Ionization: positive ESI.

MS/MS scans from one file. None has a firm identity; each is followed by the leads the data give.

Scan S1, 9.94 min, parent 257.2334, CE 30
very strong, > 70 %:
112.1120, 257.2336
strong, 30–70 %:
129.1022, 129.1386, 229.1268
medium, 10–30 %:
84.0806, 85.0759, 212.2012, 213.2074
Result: Low-mass fragments fit 129.1386 C7H17N2+, 129.1022 C6H13N2O+, 112.1120 C7H14N+. No confident formula. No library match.

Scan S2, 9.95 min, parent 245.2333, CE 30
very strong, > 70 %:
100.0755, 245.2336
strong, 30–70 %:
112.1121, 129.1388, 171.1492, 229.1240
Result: Peaks explained: 171.1492 C9H19N2O+, 129.1388 C7H17N2+, 112.1121 C7H14N+, 100.0755 C5H10NO+. Tentatively N1-acetylspermine, CC(=O)NCCCNCCCCNCCCN (C12H28N4O, [M+H]+). (p = 0.60).
Possible structures for C12H28N4O [M+H]+ (probability): 0.60 N1-acetylspermine, CC(=O)NCCCNCCCCNCCCN | 0.04 CC(=O)NCCCCNCCCNCCCN | 0.04 CC(=O)NCCCNCCCNCCCCN | 0.32 something else

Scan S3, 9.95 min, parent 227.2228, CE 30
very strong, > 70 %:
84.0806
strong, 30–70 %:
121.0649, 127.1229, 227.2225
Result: Likely formula C12H26N4 ([M+H]+, ion C12H27N4+). (p = 0.90).
Possible structures for C12H26N4 [M+H]+ (probability): 0.06 N,N'-bis[[(2S)-pyrrolidin-2-yl]methyl]ethane-1,2-diamine, C1CNC(CNCCNCC2CCCN2)C1 | 0.05 1,5,8,12-tetrazabicyclo[10.2.2]hexadecane, C1CNCCNCCCN2CCN(C1)CC2 | 0.05 1,4,8,11-tetrazabicyclo[6.6.2]hexadecane, C1CNCCN2CCCNCCN(C1)CC2 | 0.84 something else
